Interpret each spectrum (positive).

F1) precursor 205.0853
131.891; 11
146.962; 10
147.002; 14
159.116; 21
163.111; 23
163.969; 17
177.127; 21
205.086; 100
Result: Tentative composition C12H13O3+. This scan alone may not settle the call. Retention 25.9 min.

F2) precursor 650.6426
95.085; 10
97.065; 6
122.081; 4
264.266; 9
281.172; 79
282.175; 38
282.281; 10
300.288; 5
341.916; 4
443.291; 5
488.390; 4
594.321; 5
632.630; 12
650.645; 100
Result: Tentative composition C42H84NO3+. Retention 25.5 min.

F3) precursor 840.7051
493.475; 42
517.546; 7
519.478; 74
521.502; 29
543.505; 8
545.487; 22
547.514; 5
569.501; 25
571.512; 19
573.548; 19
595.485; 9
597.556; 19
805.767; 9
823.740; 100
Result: Tentative composition C53H94NO6+. Retention 26.2 min.

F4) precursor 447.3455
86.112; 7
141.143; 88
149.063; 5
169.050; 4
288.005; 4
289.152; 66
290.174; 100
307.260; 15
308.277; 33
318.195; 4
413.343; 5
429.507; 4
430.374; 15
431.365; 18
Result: Tentative composition C28H47O4+. Much of the strong signal is not assigned to this ion. Retention 25.9 min.

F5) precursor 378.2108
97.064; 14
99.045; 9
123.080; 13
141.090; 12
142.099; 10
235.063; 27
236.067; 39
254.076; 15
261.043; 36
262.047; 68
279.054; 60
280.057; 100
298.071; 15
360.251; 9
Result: Tentative composition C17H32NO8+. The call may need more than this one scan. Retention 26.0 min.

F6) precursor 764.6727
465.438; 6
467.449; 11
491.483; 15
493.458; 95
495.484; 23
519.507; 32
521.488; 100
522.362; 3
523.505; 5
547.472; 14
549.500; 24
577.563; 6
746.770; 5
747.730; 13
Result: Tentative composition C47H90NO6+. Retention 26.3 min.

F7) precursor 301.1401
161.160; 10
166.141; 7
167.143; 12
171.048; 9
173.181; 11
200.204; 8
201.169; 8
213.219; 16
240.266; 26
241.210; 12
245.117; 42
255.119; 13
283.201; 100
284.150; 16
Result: The ion is C16H22NaO4+. Another ion of the same compound would help confirm this. Retention 26.2 min.

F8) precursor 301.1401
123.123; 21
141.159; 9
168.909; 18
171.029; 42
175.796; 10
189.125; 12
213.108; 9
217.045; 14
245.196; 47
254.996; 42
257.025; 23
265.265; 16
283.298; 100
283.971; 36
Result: Tentative composition C16H22NaO4+. This scan alone may not settle the call. Retention 25.7 min.

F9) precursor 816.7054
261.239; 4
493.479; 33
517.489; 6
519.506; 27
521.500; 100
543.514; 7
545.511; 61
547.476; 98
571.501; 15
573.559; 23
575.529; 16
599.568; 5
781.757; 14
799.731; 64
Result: Tentative composition C51H94NO6+. Retention 26.5 min.

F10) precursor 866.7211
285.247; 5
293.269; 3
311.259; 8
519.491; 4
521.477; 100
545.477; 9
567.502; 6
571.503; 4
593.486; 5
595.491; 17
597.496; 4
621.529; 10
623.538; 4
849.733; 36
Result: Tentative composition C55H96NO6+. Retention 26.5 min.

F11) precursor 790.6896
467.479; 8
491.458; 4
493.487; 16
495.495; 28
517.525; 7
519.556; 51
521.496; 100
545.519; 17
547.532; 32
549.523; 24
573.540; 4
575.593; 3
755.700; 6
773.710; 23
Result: The ion is C49H92NO6+. This scan alone may not settle the call. Retention 26.5 min.

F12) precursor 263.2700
104.992; 11
132.138; 100 (C7H18NO+)
245.153; 3
245.226; 4
Result: Tentative composition C14H35N2O2+. Estimated probability 0.74. Retention 25.6 min.

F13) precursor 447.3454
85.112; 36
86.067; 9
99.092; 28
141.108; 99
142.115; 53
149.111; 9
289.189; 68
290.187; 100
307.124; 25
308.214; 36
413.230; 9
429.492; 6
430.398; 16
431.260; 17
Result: Tentative composition C28H47O4+. This scan alone may not settle the call. Much of the strong signal is not assigned to this ion. Retention 25.7 min.

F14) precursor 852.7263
95.085; 8 (C7H11+)
101.059; 12 (C5H9O2+)
109.101; 5 (C8H13+)
111.044; 26 (C6H7O2+)
129.055; 16 (C6H9O3+)
185.081; 12 (C9H13O4+)
239.237; 7 (C16H31O+)
265.252; 9 (C18H33O+)
313.274; 4 (C19H37O3+)
441.321; 9 (C25H45O6+)
467.337; 9 (C27H47O6+)
553.446; 16 (C33H61O6+)
577.518; 100 (C37H69O4+)
579.463; 18 (C35H63O6+)
Result: Tentative composition C51H98NO8+. Retention 25.8 min.

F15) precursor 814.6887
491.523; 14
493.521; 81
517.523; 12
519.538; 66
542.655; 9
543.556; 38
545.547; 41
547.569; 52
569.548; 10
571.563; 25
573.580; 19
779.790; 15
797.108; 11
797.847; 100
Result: Tentative composition C51H92NO6+. Retention 26.0 min.

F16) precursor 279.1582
91.991; 2
149.023; 100 (C8H5O3+)
212.782; 3
254.863; 2
267.002; 2
279.155; 10
Result: Likely formula C16H22O4 ([M+H]+, ion C16H23O4+). Class: Benzene and substituted derivatives. Estimated probability 0.77. Retention 26.2 min.
Ranked candidates for C16H22O4 [M+H]+: Diisobutyl phthalate, CC(C)COC(=O)c1ccccc1C(=O)OCC(C)C, p=0.27 | Dibutyl phthalate, CCCCOC(=O)c1ccccc1C(=O)OCCCC, p=0.08 | Octyl hydrogen phthalate, CCCCCCCCOC(=O)c1ccccc1C(=O)O, p=0.07 | not listed, p=0.58

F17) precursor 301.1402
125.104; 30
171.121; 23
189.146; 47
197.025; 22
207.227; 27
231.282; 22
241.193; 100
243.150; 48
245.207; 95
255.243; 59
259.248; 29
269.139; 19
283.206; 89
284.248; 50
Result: Tentative composition C16H22NaO4+. Retention 26.5 min.

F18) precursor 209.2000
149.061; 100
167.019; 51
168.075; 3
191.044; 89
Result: Tentative composition C13H25N2+. This scan alone may not settle the call. Much of the strong signal is not assigned to this ion. Retention 25.6 min.

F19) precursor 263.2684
104.992; 7
132.138; 100 (C7H18NO+)
146.153; 2
245.152; 2
245.228; 3
Result: Tentative composition C14H35N2O2+. Estimated probability 0.74. Retention 26.1 min.

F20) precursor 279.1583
137.095; 4
149.023; 100 (C8H5O3+)
159.923; 3
172.953; 3
178.102; 2
279.156; 12 (C16H23O4+ (precursor))
Result: Likely formula C16H22O4 ([M+H]+, ion C16H23O4+). Class: Benzene and substituted derivatives. Estimated probability 0.86. Retention 26.3 min.
Ranked candidates for C16H22O4 [M+H]+: Dibutyl phthalate, CCCCOC(=O)c1ccccc1C(=O)OCCCC, p=0.30 | Diisobutyl phthalate, CC(C)COC(=O)c1ccccc1C(=O)OCC(C)C, p=0.10 | Octyl hydrogen phthalate, CCCCCCCCOC(=O)c1ccccc1C(=O)O, p=0.06 | Butyl isobutyl phthalate, CCCCOC(=O)c1ccccc1C(=O)OCC(C)C, p=0.04 | not listed, p=0.50

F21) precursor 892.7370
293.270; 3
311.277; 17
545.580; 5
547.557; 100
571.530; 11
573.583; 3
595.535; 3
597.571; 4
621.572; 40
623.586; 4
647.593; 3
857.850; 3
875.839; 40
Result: Tentative composition C57H98NO6+. Retention 26.6 min.

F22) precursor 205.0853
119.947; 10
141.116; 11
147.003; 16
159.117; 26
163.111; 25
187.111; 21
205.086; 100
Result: Tentative composition C12H13O3+. This scan alone may not settle the call. Retention 25.5 min.

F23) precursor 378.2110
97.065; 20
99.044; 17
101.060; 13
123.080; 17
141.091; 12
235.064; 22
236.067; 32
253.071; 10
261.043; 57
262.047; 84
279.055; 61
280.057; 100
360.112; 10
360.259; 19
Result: Tentative composition C17H32NO8+. The call may need more than this one scan. Retention 25.7 min.

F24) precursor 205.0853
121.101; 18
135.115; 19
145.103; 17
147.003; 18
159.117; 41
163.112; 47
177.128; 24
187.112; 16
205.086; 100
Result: Tentative composition C12H13O3+. This scan alone may not settle the call. Retention 26.3 min.

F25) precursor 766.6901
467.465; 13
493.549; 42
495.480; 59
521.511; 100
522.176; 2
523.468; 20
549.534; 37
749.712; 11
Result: Tentative composition C47H92NO6+. This scan alone may not settle the call. Retention 26.7 min.

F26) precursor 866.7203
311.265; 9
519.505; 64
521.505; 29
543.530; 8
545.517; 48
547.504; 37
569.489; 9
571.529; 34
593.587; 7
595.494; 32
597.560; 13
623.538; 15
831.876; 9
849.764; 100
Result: Tentative composition C55H96NO6+. Retention 26.3 min.

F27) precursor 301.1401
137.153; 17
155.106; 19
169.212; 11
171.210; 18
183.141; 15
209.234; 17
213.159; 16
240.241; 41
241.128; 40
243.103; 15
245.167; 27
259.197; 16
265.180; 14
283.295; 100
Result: Tentative composition C16H22NaO4+. Another ion of the same compound would help confirm this. Retention 26.0 min.

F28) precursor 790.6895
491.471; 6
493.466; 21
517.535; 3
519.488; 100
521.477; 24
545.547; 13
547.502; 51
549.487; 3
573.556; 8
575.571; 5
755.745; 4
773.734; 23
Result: The ion is C49H92NO6+. This scan alone may not settle the call. Retention 26.3 min.

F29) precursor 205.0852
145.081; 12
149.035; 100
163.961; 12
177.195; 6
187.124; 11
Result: Tentative composition C12H13O3+. This scan alone may not settle the call. Much of the strong signal is not assigned to this ion. Retention 26.1 min.

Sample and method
Source: Homo sapiens
Mass spectrometer: LTQ Orbitrap Velos
Material: hepatocarcinoma cell line cells
Method: lipidomics LC-MS/MS positive mode, LTQ Orbitrap Velos
Extract: chloroform/methanol lipid phase (MPLEx)
Treatment: mock infection (no virus)
Time: 8 h
Dataset: Hepatocarcinoma cell line Lipidome response to Ebola (GNPS)
